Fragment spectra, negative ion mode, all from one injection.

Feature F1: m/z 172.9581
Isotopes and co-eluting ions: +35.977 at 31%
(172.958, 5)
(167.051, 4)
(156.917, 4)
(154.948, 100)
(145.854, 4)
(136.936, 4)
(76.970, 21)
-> The ion is C2H5O5S2-. A better scan would help confirm this. It comes off at 0.2 min. Energy setting: 77.
Peaks: 76.970 = CHO2S- loss of CH4O3S; 154.948 = C2H3O4S2- loss of H2O; 172.958 = precursor

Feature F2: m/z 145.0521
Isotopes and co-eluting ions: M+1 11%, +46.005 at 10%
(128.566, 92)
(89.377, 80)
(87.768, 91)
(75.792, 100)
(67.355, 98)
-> The ion is C7H5N4-. A better scan would help confirm this. Much of the strong signal is not assigned to this ion. It comes off at 0.2 min. Energy setting: 77.

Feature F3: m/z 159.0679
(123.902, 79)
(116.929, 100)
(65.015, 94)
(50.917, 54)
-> The ion is C8H7N4-. A better scan would help confirm this. Much of the strong signal is not assigned to this ion. The spectrum may be mixed. It comes off at 0.2 min. Energy setting: 77.

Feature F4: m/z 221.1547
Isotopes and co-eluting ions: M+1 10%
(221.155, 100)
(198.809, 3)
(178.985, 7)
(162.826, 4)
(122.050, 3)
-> Ion formula probably C14H21O2-. May be an in-source fragment. It comes off at 0.2 min. Energy setting: 77.

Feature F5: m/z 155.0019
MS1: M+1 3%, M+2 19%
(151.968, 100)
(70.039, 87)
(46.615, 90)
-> Ion formula probably C3H7O5S-. A better scan would help confirm this. It comes off at 0.2 min. Energy setting: 77.

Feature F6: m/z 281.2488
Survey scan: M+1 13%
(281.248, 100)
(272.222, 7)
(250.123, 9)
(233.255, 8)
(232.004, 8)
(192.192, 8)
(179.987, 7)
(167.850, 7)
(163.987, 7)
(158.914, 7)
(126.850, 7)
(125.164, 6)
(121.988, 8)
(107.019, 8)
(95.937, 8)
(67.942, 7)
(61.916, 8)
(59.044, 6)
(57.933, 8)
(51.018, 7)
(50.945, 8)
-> Ion formula probably C18H33O2-. It comes off at 0.2 min. Energy setting: 77.

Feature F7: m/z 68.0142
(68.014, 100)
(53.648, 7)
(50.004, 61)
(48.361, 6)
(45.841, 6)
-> Ion C3H2NO-, likely [M-H]- of C3H3NO; structure open. A better scan would help confirm this. It comes off at 0.2 min. Energy setting: 77.
Peaks: 50.004 = C3N- loss of H2O; 68.014 = precursor

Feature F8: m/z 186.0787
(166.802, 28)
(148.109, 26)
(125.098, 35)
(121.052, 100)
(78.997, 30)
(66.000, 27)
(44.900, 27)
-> The ion is C9H8N5-. A better scan would help confirm this. Much of the strong signal is not assigned to this ion. The spectrum may be mixed. It comes off at 0.2 min. Energy setting: 77.

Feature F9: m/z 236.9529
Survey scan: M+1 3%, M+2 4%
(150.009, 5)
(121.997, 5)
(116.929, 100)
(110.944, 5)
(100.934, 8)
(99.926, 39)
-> Likely inorganic or metal-containing ion. A better scan would help confirm this. It comes off at 0.2 min. Energy setting: 77.

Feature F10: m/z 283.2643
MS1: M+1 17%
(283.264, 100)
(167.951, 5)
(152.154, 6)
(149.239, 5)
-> The ion is C18H35O2-. A better scan would help confirm this. It comes off at 0.2 min. Energy setting: 77.

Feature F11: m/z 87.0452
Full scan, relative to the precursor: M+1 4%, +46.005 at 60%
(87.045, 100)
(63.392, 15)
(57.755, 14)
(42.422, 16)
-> Ion formula probably C4H7O2-. A better scan would help confirm this. It comes off at 0.2 min. Energy setting: 77.

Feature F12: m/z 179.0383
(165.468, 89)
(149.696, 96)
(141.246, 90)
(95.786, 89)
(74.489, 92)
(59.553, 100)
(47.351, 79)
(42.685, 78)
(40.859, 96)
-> Ion formula probably C6H11O4S-. A better scan would help confirm this. Much of the strong signal is not assigned to this ion. It comes off at 0.2 min. Energy setting: 77.

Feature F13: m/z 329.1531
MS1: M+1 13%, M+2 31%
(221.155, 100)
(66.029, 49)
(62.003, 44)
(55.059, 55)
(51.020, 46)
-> Ion formula probably C17H26ClO4-. Much of the strong signal is not assigned to this ion. It comes off at 0.2 min. Energy setting: 77.

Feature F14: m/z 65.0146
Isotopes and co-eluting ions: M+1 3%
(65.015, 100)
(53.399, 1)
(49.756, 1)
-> The ion is C3HN2-. A better scan would help confirm this. It comes off at 0.2 min. Energy setting: 77.

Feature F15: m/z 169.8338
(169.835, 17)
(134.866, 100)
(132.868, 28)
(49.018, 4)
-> Likely inorganic or metal-containing ion. A better scan would help confirm this. It comes off at 0.2 min. Energy setting: 77.

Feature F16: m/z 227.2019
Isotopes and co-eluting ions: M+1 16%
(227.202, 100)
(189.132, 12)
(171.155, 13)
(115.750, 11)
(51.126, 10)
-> The ion is C14H27O2-. A better scan would help confirm this. It comes off at 0.2 min. Energy setting: 77.

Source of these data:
Species: Escherichia coli
Mass spectrometer: Thermo Orbitrap Exploris 240
Material: bacterial cell pellet
Dose: 4x MIC
Strain: clinical isolate
Time: 0 h
Study: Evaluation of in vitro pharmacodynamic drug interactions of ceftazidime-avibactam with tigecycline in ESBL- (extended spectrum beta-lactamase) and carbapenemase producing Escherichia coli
